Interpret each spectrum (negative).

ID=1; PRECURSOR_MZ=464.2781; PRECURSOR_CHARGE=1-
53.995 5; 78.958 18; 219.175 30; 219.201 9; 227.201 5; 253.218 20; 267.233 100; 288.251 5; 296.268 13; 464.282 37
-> Tentatively the lipid LPE 17:1 (C22H44NO7P, [M-H]-). Confidence 0.53. Observed at 8.5 min. Energy setting: 40.
Peak formulas, by exact mass: 288.251 C16H34NO3- (C6H9O4P lost); 267.233 C17H31O2- (C5H12NO5P lost); 227.201 C14H27O2-; 219.175 C15H23O-; 78.958 O3P-

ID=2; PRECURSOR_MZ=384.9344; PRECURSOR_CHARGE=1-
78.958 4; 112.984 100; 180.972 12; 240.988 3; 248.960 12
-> Probably not a sample metabolite as such: salt cluster ion, C6O6F9Na2-. Confidence 0.96. Observed at 8.5 min. Energy setting: 40.

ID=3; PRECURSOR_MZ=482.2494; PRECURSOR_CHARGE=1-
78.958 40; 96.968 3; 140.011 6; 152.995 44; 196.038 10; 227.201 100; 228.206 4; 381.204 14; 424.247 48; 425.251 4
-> Tentative composition C21H41NO9P-. Likely class: Glycerophospholipids. Confidence 0.79. The spectrum may be mixed. Observed at 8.5 min. Energy setting: 40.
Peak formulas, by exact mass: 424.247 C19H39NO7P- (C2H2O2 lost); 381.204 C17H34O7P- (C4H7NO2 lost); 227.201 C14H27O2-; 196.038 C5H11NO5P-; 152.995 C3H6O5P-; 140.011 C2H7NO4P-; 78.958 O3P-

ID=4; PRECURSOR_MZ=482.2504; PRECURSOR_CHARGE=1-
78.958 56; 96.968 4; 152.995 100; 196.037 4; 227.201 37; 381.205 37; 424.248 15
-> Ion C21H41NO9P-, likely [M-H]- of C21H42NO9P; structure open. Likely class: Glycerophospholipids. Confidence 0.79. Observed at 8.5 min. Energy setting: 40.
Peak formulas, by exact mass: 381.205 C20H32NO4P-•; 227.201 C14H27O2-; 152.995 C3H6O5P-; 78.958 O3P-
Candidates for C21H42NO9P [M-H]-, with the chance of each: CCCCCCCCCCCCCC(=O)OCC(O)COP(=O)(O)OCCNCC(=O)O (in silico): 0.12; CCCCCCCCCCCCCC(=O)OCC(O)COP(=O)(O)OC(C)C(N)C(=O)O: 0.04; not listed: 0.84

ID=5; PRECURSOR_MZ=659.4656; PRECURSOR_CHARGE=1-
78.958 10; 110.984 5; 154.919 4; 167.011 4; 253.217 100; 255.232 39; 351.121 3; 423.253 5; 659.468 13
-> Ion C36H68O8P-, likely [M-H]- of C36H69O8P; structure open. Likely class: Glycerophospholipids. Confidence 0.99. Observed at 8.5 min. Energy setting: 40.
Peak formulas, by exact mass: 659.468 precursor; 255.232 C16H31O2-; 253.217 C16H29O2-; 110.984 CH4O4P-; 78.958 O3P-
Candidates for C36H69O8P [M-H]-, with the chance of each: CCCCC=CCCCCCCCCCC(=O)OC(COC(=O)CCCCCCCCCCCCCCC)COP(=O)(O)OC: 0.29; not listed: 0.71

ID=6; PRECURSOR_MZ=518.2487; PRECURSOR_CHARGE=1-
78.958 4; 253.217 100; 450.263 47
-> Tentative composition C22H42NNaO9P-. Another ion of the same compound would help confirm this. Observed at 8.5 min. Energy setting: 40.

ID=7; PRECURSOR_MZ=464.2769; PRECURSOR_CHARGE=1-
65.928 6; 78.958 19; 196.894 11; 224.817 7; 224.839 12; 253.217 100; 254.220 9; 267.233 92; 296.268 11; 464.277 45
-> Tentative composition C22H43NO7P-. This scan alone may not settle the call. Observed at 8.5 min. Energy setting: 40.

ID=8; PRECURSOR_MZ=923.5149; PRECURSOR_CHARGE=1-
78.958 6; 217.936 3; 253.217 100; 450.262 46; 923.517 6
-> Tentative composition C42H82N2NaO14P2-. Another ion of the same compound would help confirm this. Observed at 8.5 min. Energy setting: 40.

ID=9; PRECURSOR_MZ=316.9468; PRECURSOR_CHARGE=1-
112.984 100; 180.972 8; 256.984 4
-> Likely inorganic or metal-containing ion. Confidence 0.80. Observed at 8.5 min. Energy setting: 40.

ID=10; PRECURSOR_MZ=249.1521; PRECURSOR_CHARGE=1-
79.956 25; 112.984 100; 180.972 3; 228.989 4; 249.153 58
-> Ion formula C12H25O3S-; adduct and structure open. Some main peaks are unassigned, so the spectrum may be mixed. The spectrum may be mixed. Observed at 8.5 min. Energy setting: 40.

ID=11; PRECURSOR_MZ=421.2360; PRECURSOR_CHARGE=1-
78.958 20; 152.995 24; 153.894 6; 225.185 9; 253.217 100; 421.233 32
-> Likely the lipid LPA 17:1 (C20H39O7P, [M-H]-). Confidence 0.72. The spectrum may be mixed. Observed at 8.6 min. Energy setting: 40.
Peak formulas, by exact mass: 421.233 precursor; 253.217 C16H29O2- (C4H9O5P lost); 225.185 C14H25O2- (C6H13O5P lost); 152.995 C3H6O5P-; 78.958 O3P-

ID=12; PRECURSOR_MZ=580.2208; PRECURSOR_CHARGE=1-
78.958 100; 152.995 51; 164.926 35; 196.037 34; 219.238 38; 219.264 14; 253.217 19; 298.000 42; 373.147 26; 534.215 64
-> Formula candidates: C30H35N3O7P- (score 0.32, explains 56%). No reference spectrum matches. Observed at 8.6 min. Energy setting: 40.

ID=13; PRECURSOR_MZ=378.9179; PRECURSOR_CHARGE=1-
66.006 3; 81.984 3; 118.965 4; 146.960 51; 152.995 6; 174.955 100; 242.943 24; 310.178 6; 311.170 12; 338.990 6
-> Likely inorganic or metal-containing ion. Confidence 0.80. Observed at 8.6 min. Energy setting: 40.

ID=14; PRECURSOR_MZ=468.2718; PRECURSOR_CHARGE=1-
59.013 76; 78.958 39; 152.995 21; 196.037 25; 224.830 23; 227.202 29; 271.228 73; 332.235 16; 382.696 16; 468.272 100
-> Tentatively the lipid LPE 16:0;O (C21H44NO8P, [M-H]-). Confidence 0.79. Observed at 8.6 min. Energy setting: 40.
Peak formulas, by exact mass: 468.272 precursor; 332.235 C17H35NO3P- (C4H8O5 lost); 271.228 C19H29N-•; 227.202 C14H27O2-; 196.037 C5H11NO5P-; 152.995 C3H6O5P-; 78.958 O3P-; 59.013 C2H3O2-

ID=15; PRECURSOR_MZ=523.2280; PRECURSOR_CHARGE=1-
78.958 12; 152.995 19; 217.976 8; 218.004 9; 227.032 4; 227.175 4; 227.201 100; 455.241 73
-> Tentatively the lipid LPG 14:0 (C20H41O9P, [M-H+HCOONa]-). Another ion of the same compound would help confirm this. Confidence 0.64. Observed at 8.6 min. Energy setting: 40.
Peak formulas, by exact mass: 455.241 C20H40O9P- (CHNaO2 lost); 227.201 C14H27O2-; 78.958 O3P-

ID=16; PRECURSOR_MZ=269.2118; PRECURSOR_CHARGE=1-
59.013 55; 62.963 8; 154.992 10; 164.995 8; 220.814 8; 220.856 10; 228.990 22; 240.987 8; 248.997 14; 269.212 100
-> Tentative composition C16H29O3-. Possibly formed in the source. Observed at 8.6 min. Energy setting: 40.

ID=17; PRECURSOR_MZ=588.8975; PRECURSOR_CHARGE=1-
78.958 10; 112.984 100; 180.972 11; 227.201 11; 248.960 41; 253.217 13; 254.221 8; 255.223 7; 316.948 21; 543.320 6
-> Likely inorganic or metal-containing ion. Confidence 0.80. Observed at 8.6 min. Energy setting: 40.

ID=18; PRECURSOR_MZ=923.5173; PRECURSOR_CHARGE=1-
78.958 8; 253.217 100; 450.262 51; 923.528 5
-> Tentative composition C42H82N2NaO14P2-. Another ion of the same compound would help confirm this. Confidence 0.80. Observed at 8.6 min. Energy setting: 40.
Peak formulas, by exact mass: 253.217 C16H29O2-; 78.958 O3P-

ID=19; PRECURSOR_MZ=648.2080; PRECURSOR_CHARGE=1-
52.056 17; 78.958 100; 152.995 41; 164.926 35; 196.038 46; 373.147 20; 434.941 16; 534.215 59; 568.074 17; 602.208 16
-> Formula candidates: C27H39NO15P- (score 0.27, explains 59%). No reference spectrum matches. Observed at 8.6 min. Energy setting: 40.

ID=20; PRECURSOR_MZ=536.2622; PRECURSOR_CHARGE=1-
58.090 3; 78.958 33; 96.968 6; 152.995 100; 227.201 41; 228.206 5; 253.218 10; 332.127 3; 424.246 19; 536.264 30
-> Likely the lipid PS 18:1 (C24H44NO10P, [M-H]-). Confidence 0.86. Observed at 8.6 min. Energy setting: 40.
Peak formulas, by exact mass: 536.264 precursor; 424.246 C19H39NO7P- (C5H4O3 lost); 227.201 C14H27O2-; 152.995 C3H6O5P-; 96.968 H2O4P-; 78.958 O3P-

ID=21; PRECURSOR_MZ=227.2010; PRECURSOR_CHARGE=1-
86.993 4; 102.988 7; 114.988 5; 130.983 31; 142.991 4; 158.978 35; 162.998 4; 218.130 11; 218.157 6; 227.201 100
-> Tentative composition C14H27O2-. This scan alone may not settle the call. Observed at 8.6 min. Energy setting: 40.

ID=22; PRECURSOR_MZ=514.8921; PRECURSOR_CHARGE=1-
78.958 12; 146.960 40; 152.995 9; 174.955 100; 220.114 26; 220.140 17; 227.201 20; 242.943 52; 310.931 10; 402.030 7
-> Likely inorganic or metal-containing ion. Confidence 0.80. Observed at 8.6 min. Energy setting: 40.

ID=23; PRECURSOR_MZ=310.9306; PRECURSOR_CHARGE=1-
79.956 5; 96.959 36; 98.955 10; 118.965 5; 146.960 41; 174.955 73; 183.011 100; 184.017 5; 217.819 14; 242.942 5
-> Likely inorganic or metal-containing ion. This scan alone may not settle the call. Confidence 0.78. The spectrum may be mixed. Observed at 8.6 min. Energy setting: 40.

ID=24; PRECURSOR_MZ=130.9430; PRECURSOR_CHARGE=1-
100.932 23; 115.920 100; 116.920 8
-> Likely inorganic or metal-containing ion. Confidence 0.80. Observed at 8.6 min. Energy setting: 40.

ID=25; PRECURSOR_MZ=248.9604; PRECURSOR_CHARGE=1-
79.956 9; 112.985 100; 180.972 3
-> Ion formula C10H2O6P-; adduct and structure open. Possibly formed in the source. Some main peaks are unassigned, so the spectrum may be mixed. Observed at 8.6 min. Energy setting: 40.

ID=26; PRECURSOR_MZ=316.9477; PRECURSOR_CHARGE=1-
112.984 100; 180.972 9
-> Ion formula C13H2O8P-; adduct and structure open. Possibly formed in the source. Some main peaks are unassigned, so the spectrum may be mixed. Observed at 8.6 min. Energy setting: 40.

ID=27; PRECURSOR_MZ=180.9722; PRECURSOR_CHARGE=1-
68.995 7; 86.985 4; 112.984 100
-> Likely inorganic or metal-containing ion. Confidence 0.80. Observed at 8.6 min. Energy setting: 40.

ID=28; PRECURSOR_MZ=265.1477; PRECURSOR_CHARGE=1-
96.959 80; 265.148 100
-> Formula candidates: C12H25O4S- (score 0.74, explains 66%). If right, neutral C12H26O4S, [M-H]-. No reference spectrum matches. Observed at 8.6 min. Energy setting: 40.

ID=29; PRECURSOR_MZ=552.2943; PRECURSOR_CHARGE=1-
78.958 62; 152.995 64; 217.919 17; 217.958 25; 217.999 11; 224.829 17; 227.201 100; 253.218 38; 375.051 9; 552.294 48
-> Tentative composition C25H47NO10P-. Confidence 0.73. Observed at 8.6 min. Energy setting: 40.
Peak formulas, by exact mass: 552.294 precursor; 227.201 C14H27O2-; 152.995 C3H6O5P-; 78.958 O3P-

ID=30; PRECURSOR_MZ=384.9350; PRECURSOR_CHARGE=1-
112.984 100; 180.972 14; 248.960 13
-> Probably not a sample metabolite as such: salt cluster ion, C6O6F9Na2-. Confidence 0.96. Observed at 8.6 min. Energy setting: 40.

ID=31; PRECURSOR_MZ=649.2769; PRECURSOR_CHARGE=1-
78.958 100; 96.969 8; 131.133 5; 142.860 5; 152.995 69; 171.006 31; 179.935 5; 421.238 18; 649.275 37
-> Formula candidates: C33H46O11P- (score 0.54, explains 82%). Assuming C33H46O11P-: main product ions: 421.238 C27H33O4-, 171.006 C3H8O6P-, 152.995 C3H6O5P-, 96.969 H2O4P-, 78.958 O3P-. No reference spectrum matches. Observed at 8.6 min. Energy setting: 40.

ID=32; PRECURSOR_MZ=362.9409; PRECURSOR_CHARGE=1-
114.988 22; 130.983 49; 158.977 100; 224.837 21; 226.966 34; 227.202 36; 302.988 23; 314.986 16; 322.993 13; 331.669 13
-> Likely inorganic or metal-containing ion. Confidence 0.80. Observed at 8.6 min. Energy setting: 40.

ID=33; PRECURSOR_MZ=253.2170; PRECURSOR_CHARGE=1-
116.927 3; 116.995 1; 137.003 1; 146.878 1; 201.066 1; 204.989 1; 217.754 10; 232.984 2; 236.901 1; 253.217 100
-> Tentative composition C16H29O2-. Possibly formed in the source. Observed at 8.6 min. Energy setting: 40.

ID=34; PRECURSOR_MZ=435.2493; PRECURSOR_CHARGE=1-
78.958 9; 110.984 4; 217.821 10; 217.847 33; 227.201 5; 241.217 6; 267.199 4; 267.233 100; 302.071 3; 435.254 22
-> Likely the lipid LPA 18:1 (C21H41O7P, [M-H]-). This scan alone may not settle the call. Confidence 0.88. Observed at 8.6 min. Energy setting: 40.
Peak formulas, by exact mass: 435.254 precursor; 267.233 C17H31O2- (C4H9O5P lost); 227.201 C14H27O2-; 110.984 CH4O4P-; 78.958 O3P-

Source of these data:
Sample origin: Edwardsiella tarda
Acquired on: Agilent 6470A
Run details: material: Bacterial cells; time: 5 h; medium: M9 minimal medium; strain: ATCC 15947; treatment: exogenous L-arginine; sample source: Wild-type
Title: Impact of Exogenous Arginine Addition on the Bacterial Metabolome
